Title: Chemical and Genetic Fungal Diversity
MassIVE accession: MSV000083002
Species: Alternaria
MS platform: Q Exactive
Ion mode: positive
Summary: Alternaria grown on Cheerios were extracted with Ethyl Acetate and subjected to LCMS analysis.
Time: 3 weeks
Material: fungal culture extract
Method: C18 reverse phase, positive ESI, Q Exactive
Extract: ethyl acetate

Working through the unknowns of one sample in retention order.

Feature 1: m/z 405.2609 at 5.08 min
{"moz": [405.2614, 363.0645, 349.0968, 345.2061, 327.1953, 309.1847, 303.2296, 271.1329, 187.1481, 159.1169, 147.1168, 145.1011, 123.0440, 119.0856, 109.1012, 107.0855, 95.0492, 81.0699], "int": [10000, 185, 168, 420, 604, 190, 124, 146, 311, 125, 226, 302, 194, 151, 490, 184, 135, 133], "annotation": ["C22H38NaO5+ (precursor)", "", "", "", "", "", "C18H32NaO2+", "", "C14H19+", "C12H15+", "C11H15+", "C11H13+", "C7H7O2+", "C9H11+", "C8H13+", "C8H11+", "C6H7O+", "C6H9+"]}
Annotation?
Ion C22H38NaO5+, likely [M+Na]+ of C22H38O5; structure open. Likely class: Prenol lipids. A better scan would help confirm this.

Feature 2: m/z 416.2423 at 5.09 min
{"moz": [416.2448, 398.2316, 380.2202, 370.2379, 313.1735, 312.1703, 256.1809, 229.1950, 210.1125, 199.1450, 193.0472, 188.0554, 173.1324, 171.1490, 170.0447, 152.0341, 84.0444, 58.0654], "int": [1931, 2137, 1792, 2408, 1710, 4468, 1968, 1617, 2871, 1807, 1691, 4014, 1908, 1987, 1479, 2141, 1656, 10000], "annotation": ["C24H34NO5+ (precursor)", "C24H32NO4+ (H2O lost)", "", "C23H32NO3+ (CH2O2 lost)", "", "", "", "C17H25+", "C11H16NO3+", "", "", "C7H10NO5+", "C13H17+", "", "C7H8NO4+", "C7H6NO3+", "C4H6NO+", "C3H8N+"]}
Identity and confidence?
Ion C24H34NO5+, likely [M+H]+ of C24H33NO5; structure open. A better scan would help confirm this.

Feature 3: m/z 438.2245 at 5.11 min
{"moz": [438.2241, 421.2771, 419.1767, 395.2020, 394.1983, 281.1536, 265.1590, 210.0372, 121.1011, 119.0854, 113.0598, 109.1012, 107.0855, 99.0804, 95.0854, 81.0699, 74.0965, 69.0700], "int": [10000, 317, 452, 284, 2133, 429, 273, 413, 284, 242, 232, 294, 311, 272, 339, 358, 463, 246], "annotation": ["C24H33NNaO5+ (precursor)", "", "", "", "C22H29NNaO4+ (C2H4O lost)", "C19H21O2+", "C19H21O+", "C7H9NNaO5+", "", "C9H11+", "C6H9O2+", "C8H13+", "C8H11+", "C6H11O+", "C7H11+", "C6H9+", "C4H12N+", "C5H9+"]}
Identity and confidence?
Ion C24H33NNaO5+, likely [M+Na]+ of C24H33NO5; structure open. A better scan would help confirm this.

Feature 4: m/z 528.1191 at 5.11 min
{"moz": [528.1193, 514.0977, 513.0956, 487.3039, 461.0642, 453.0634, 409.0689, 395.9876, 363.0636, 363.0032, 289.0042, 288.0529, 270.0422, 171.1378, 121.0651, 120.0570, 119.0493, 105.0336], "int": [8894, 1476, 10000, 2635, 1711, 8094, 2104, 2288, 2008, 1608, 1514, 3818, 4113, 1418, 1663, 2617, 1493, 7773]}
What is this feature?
By mass alone: 171.1378 C10H19O2+, 121.0651 C8H9O+. Candidate ion formulas, none certain: C26H21F3N3O4S+ (score 0.46, explains 91%). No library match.

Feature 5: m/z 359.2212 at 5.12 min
{"moz": [359.2212, 341.2109, 341.1739, 309.1847, 295.0965, 290.0909, 272.0805, 201.1638, 187.1481, 185.1324, 159.1167, 145.1011, 123.0440, 119.0855, 109.1012, 107.0855, 95.0491, 81.0699], "int": [7959, 3728, 2332, 2783, 3423, 2355, 10000, 1979, 5659, 2028, 2727, 6094, 3511, 1996, 4277, 2096, 2920, 2028], "annotation": ["C22H31O4+ (precursor)", "C22H29O3+ (H2O lost)", "", "C21H25O2+ (CH6O2 lost)", "", "", "", "C15H21+", "C14H19+", "C14H17+", "C12H15+", "C11H13+", "C7H7O2+", "C9H11+", "C8H13+", "C8H11+", "C6H7O+", "C6H9+"]}
Annotation?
Ion formula C22H31O4+; adduct and structure open. Likely class: Prenol lipids.

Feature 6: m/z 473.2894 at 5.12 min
{"moz": [473.2919, 455.2805, 441.2636, 437.2684, 433.1662, 433.1158, 432.1185, 376.0555, 290.0910, 283.1690, 272.0804, 215.1431, 189.0909, 109.0648, 107.0855, 97.0649, 95.0856, 81.0699], "int": [10000, 3372, 3110, 2369, 8726, 2622, 7974, 7036, 1730, 2634, 7974, 4514, 2252, 2097, 1819, 2073, 1943, 1768], "annotation": ["C28H41O6+ (precursor)", "C28H39O5+ (H2O lost)", "C27H37O5+ (CH4O lost)", "C28H37O4+ (2 H2O lost)", "", "", "", "", "", "C19H23O2+", "", "C15H19O+", "C12H13O2+", "C7H9O+", "C8H11+", "C6H9O+", "C7H11+", "C6H9+"]}
What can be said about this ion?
Ion formula probably C28H41O6+.

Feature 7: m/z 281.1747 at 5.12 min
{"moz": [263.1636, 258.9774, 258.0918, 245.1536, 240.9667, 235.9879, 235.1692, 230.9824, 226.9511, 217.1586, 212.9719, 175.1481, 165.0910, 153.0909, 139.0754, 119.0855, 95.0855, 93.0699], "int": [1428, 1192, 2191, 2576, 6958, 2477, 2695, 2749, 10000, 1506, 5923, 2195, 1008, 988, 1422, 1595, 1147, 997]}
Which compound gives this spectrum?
Ion C16H25O4+, likely [M+H]+ of C16H24O4; structure open. Much of the strong signal is not assigned to this ion.

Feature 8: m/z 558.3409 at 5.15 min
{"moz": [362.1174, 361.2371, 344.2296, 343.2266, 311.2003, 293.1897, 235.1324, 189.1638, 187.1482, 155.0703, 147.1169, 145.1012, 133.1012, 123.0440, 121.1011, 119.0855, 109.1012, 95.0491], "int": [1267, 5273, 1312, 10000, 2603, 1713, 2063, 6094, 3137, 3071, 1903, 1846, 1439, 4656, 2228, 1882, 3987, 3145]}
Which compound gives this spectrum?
By mass alone: 155.0703 C8H11O3+, 147.1169 C11H15+, 145.1012 C11H13+, 133.1012 C10H13+, 123.0440 C7H7O2+, 119.0855 C9H11+, 109.1012 C8H13+, 95.0491 C6H7O+. Candidate ion formulas, none certain: C32H48NO7+ (score 0.18, explains 93%). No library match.

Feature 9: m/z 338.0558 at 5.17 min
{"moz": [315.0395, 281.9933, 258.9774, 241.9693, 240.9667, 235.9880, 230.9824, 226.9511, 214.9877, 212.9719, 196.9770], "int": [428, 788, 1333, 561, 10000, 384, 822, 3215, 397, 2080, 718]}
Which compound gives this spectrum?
Likely inorganic or metal-containing ion.

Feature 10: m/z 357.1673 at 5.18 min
{"moz": [357.1668, 329.0739, 322.2737, 255.0011, 238.1801, 218.1232, 217.1198, 163.0365, 62.0603], "int": [10000, 272, 172, 183, 237, 587, 7827, 1567, 544], "annotation": ["C19H26NaO5+ (precursor)", "", "", "", "", "", "C12H18NaO2+", "C7H8NaO3+", ""]}
Which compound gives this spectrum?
Ion C19H26NaO5+, likely [M+Na]+ of C19H26O5; structure open.

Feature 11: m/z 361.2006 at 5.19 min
{"moz": [345.2057, 327.1955, 321.0168, 201.1637, 189.1640, 187.1481, 159.1168, 147.1168, 145.1012, 141.0547, 123.0441, 121.1012, 119.0856, 109.1012, 107.0856, 95.0855, 95.0492, 81.0699], "int": [10000, 6475, 7280, 5020, 4304, 8721, 4282, 4702, 6685, 3628, 8306, 4268, 3972, 5942, 5190, 3933, 3870, 3862], "annotation": ["", "", "", "C15H21+", "C14H21+", "C14H19+", "C12H15+", "C11H15+", "C11H13+", "C7H9O3+", "C7H7O2+", "", "C9H11+", "C8H13+", "C8H11+", "C7H11+", "C6H7O+", "C6H9+"]}
Which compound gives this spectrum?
Ion formula C21H29O5+; adduct and structure open.

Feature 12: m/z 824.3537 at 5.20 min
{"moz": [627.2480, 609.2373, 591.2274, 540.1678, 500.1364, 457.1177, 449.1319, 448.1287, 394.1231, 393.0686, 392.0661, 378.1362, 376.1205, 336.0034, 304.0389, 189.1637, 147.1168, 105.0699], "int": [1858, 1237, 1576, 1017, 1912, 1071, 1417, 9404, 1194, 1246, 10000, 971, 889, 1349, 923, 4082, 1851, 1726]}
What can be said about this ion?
By mass alone: 147.1168 C11H15+, 105.0699 C8H9+. No confident formula. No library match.

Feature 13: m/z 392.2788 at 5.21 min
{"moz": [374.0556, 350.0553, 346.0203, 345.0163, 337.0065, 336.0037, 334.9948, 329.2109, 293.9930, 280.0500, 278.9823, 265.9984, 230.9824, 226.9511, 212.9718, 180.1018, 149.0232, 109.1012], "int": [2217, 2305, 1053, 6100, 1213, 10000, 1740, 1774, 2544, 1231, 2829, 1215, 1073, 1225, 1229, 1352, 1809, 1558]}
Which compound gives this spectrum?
Ion formula C23H38NO4+; adduct and structure open. A better scan would help confirm this.

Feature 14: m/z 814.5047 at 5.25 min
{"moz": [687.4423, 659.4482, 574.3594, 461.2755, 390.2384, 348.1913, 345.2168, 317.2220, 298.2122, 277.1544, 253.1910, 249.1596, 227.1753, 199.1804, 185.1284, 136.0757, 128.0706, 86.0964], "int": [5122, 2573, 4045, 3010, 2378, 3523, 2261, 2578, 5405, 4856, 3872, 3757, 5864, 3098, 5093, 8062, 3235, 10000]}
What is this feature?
By mass alone: 136.0757 C8H10NO+, 128.0706 C6H10NO2+, 86.0964 C5H12N+. No confident formula. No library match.

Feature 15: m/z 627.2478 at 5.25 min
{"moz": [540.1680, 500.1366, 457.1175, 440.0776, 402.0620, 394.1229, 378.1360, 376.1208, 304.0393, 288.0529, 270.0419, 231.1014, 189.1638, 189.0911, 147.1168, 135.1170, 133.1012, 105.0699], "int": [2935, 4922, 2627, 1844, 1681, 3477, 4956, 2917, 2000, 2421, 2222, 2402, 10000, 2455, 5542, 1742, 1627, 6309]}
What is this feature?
By mass alone: 147.1168 C11H15+, 135.1170 C10H15+, 133.1012 C10H13+, 105.0699 C8H9+. Candidate ion formulas, none certain: C31H39N4O8S+ (score 0.24, explains 100%). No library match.

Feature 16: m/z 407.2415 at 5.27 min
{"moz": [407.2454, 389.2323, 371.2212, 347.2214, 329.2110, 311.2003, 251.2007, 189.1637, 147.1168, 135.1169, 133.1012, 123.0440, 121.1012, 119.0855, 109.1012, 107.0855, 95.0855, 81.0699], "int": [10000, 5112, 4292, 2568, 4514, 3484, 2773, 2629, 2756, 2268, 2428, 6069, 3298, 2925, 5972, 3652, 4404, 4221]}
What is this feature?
Precursor loses 2 H2O to 371.2212, C2H4O2 to 347.2214. Candidate ion formulas, none certain: C23H35O6+ (score 0.88, explains 100%). Assuming C23H35O6+: fragment formulas: 389.2323 C23H33O5+, 371.2212 C23H31O4+, 347.2214 C21H31O4+, 329.2110 C21H29O3+, 311.2003 C21H27O2+, 251.2007 C16H27O2+, 189.1637 C14H21+, 147.1168 C11H15+, 135.1169 C10H15+, 133.1012 C10H13+, 123.0440 C7H7O2+, 119.0855 C9H11+, 109.1012 C8H13+, 107.0855 C8H11+, 95.0855 C7H11+, 81.0699 C6H9+. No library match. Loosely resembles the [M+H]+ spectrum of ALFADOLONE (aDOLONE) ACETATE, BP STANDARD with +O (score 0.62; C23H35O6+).

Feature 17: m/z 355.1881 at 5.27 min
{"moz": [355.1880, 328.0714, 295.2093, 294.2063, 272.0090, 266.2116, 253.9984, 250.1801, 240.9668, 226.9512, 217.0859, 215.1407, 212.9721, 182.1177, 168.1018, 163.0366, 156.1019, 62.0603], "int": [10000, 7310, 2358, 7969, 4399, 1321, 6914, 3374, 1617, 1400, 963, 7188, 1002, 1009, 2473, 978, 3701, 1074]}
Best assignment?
Ion C20H28NaO4+, likely [M+Na]+ of C20H28O4; structure open. Much of the strong signal is not assigned to this ion.

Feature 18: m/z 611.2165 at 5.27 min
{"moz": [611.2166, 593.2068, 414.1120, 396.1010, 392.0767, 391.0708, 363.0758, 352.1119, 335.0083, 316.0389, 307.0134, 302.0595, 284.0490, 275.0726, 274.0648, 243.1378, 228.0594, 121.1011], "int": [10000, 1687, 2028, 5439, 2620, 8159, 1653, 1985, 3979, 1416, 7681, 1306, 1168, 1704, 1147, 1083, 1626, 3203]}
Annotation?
Precursor loses H2O to 593.2068. Candidate ion formulas, none certain: C30H35N4O8S+ (score 0.31, explains 100%). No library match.

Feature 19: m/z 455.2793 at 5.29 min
{"moz": [455.2790, 437.2691, 433.1304, 432.1227, 419.2577, 415.1199, 397.1097, 370.1223, 283.1695, 275.0730, 265.1582, 229.0674, 174.1403, 173.0961, 145.1012, 121.1012, 109.1013, 81.0699], "int": [10000, 3733, 5122, 1141, 1993, 1731, 966, 2542, 1832, 5361, 1232, 4404, 2112, 1111, 1220, 1005, 1064, 997], "annotation": ["C28H39O5+ (precursor)", "C28H37O4+ (H2O lost)", "", "", "C28H35O3+ (2 H2O lost)", "", "", "", "C19H23O2+", "", "C19H21O+", "", "C13H18+•", "C12H13O+", "C11H13+", "", "C8H13+", "C6H9+"]}
Identity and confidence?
Ion formula probably C28H39O5+.

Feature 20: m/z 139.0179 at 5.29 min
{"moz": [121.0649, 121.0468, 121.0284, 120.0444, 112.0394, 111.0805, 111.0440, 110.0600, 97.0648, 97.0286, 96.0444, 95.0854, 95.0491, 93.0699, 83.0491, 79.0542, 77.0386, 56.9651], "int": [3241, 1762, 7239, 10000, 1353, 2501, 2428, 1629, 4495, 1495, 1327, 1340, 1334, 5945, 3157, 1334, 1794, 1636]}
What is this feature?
Reads as calcium adduct ion (CaC4H7N2O+). A better scan would help confirm this.

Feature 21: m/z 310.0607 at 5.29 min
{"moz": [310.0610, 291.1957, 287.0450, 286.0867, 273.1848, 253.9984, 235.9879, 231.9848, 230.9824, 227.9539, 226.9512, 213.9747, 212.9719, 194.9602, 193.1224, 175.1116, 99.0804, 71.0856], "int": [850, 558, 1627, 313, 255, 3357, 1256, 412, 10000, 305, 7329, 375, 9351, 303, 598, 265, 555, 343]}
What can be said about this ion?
Likely inorganic or metal-containing ion.

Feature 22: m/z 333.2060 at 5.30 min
{"moz": [333.2050, 315.1949, 314.2193, 305.0807, 297.1846, 293.0581, 289.0495, 288.0527, 270.0423, 175.1481, 173.1325, 141.0546, 133.1012, 123.0441, 121.1012, 119.0855, 109.1012, 95.0491], "int": [3740, 9158, 2421, 3507, 2663, 9042, 6676, 5283, 5460, 10000, 3565, 2950, 3072, 3393, 1934, 2252, 1762, 2633], "annotation": ["C20H29O4+ (precursor)", "C20H27O3+ (H2O lost)", "", "", "C20H25O2+ (2 H2O lost)", "", "", "", "", "C13H19+", "C13H17+", "C7H9O3+", "C10H13+", "C7H7O2+", "", "C9H11+", "C8H13+", "C6H7O+"]}
What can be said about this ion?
Ion C20H29O4+, likely [M+H]+ of C20H28O4; structure open.

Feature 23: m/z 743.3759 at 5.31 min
{"moz": [384.1860, 383.1826, 243.1355, 163.0365], "int": [1301, 10000, 1742, 690], "annotation": ["", "C21H28NaO5+", "C14H20NaO2+", "C7H8NaO3+"]}
Best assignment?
Ion formula probably C42H56NaO10+. Likely class: Naphthopyrans.

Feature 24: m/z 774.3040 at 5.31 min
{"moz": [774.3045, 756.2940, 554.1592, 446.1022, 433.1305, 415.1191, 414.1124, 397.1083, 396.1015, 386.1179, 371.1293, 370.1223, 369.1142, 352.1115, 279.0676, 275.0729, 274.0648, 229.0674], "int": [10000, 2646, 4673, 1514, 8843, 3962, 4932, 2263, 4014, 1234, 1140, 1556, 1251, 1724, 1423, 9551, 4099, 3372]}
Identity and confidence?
Precursor loses H2O to 756.2940. No confident formula. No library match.

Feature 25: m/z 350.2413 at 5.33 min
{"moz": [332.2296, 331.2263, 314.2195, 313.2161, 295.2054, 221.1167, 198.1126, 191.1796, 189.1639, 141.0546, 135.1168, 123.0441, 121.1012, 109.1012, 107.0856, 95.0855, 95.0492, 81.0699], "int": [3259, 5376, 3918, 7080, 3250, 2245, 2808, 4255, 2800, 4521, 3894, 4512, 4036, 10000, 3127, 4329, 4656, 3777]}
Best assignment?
Precursor loses 2 H2O to 314.2195. By mass alone: 141.0546 C7H9O3+, 135.1168 C10H15+, 123.0441 C7H7O2+, 109.1012 C8H13+, 107.0856 C8H11+, 95.0855 C7H11+, 95.0492 C6H7O+, 81.0699 C6H9+. No confident formula. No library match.
